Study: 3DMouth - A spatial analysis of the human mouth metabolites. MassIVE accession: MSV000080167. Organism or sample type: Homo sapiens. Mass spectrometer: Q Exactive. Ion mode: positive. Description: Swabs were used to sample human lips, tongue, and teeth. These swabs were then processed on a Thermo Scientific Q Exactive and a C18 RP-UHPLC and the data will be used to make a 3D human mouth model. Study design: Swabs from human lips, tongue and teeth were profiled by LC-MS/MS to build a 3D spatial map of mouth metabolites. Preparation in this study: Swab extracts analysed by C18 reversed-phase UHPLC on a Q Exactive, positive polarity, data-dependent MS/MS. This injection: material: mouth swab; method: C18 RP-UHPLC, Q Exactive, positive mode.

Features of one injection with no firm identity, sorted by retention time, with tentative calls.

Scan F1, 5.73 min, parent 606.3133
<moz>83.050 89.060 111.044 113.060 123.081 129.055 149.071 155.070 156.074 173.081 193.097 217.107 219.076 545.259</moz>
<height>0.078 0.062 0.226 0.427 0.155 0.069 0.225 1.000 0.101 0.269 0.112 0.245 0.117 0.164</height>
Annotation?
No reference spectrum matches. No confident formula. Low-mass fragments fit 89.060 C4H9O2+, 83.050 C5H7O+.

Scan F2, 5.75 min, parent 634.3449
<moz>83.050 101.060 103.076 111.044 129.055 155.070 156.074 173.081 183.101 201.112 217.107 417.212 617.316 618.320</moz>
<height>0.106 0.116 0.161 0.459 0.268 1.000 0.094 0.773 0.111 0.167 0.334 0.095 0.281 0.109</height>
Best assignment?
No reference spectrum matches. No confident formula. Low-mass fragments fit 83.050 C5H7O+.

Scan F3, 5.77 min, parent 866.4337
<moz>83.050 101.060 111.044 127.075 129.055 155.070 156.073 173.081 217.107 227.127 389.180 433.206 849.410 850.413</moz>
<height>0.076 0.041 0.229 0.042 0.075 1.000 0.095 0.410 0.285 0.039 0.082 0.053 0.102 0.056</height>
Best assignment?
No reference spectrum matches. No confident formula. Neutral losses: NH3 to 849.410. Low-mass fragments fit 83.050 C5H7O+.

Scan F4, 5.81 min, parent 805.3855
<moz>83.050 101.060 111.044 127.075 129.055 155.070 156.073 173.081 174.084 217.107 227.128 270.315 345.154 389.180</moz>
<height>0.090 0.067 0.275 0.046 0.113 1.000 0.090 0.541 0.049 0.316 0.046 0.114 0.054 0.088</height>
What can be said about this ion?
Likely formula C38H60O18 ([M+H]+, ion C38H61O18+). (p = 0.71).
Fragment ions: m/z 83.050 C5H7O+; m/z 101.060 C5H9O2+; m/z 111.044 C6H7O2+; m/z 127.075 C7H11O2+; m/z 129.055 C6H9O3+; m/z 217.107 C10H17O5+; m/z 227.128 C12H19O4+; m/z 345.154 C16H25O8+; m/z 389.180 C18H29O9+

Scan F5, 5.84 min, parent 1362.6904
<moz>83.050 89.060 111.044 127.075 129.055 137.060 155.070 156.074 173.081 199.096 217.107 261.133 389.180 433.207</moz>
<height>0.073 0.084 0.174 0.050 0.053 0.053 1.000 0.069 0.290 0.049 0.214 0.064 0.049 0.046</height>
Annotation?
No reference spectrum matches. No confident formula. Low-mass fragments fit 89.060 C4H9O2+, 83.050 C5H7O+.

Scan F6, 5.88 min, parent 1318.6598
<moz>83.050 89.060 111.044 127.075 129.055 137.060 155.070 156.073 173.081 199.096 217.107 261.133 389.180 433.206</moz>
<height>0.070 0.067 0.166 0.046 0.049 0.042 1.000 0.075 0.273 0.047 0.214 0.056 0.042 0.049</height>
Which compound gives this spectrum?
Best ion formula, uncertain: C60H104NO30+. Another ion of the same compound would help confirm this. (p = 0.69).
Fragment ions: m/z 83.050 C5H7O+; m/z 89.060 C4H9O2+; m/z 111.044 C6H7O2+; m/z 127.075 C7H11O2+; m/z 129.055 C6H9O3+; m/z 137.060 C8H9O2+; m/z 199.096 C10H15O4+; m/z 217.107 C10H17O5+; m/z 261.133 C12H21O6+; m/z 389.180 C18H29O9+

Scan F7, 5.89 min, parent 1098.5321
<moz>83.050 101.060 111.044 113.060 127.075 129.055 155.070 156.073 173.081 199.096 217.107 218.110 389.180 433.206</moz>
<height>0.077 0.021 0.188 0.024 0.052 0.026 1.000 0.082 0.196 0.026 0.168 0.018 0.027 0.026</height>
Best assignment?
Likely formula C50H80O25 ([M+NH4]+, ion C50H84NO25+). (p = 0.75).
Fragment ions: m/z 83.050 C5H7O+; m/z 111.044 C6H7O2+; m/z 127.075 C7H11O2+; m/z 217.107 C10H17O5+

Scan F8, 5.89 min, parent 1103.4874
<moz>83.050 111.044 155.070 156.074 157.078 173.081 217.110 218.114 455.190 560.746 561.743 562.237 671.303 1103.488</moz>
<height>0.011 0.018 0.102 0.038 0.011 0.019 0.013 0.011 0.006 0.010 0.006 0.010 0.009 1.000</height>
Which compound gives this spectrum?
Best ion formula, uncertain: C52H79O25+. A better scan would help confirm this. (p = 0.74).
Ranked candidates for C52H78O25 [M+H]+: COCC1OC(OC2C(COCc3ccccc3)OC(C)C(OC)C2OC)C(OC)C(OC)C1OC1OC(CO)C(OC2OC(CO)C(OC3OC4COC(c5ccccc5)OC4C(O)C3O)C(O)C2O)C(OC)C1OC (11%); something else (89%)
Fragment ions: m/z 111.044 C6H7O2+; m/z 455.190 C22H31O10+; m/z 1103.488 C52H79O25+ (precursor)
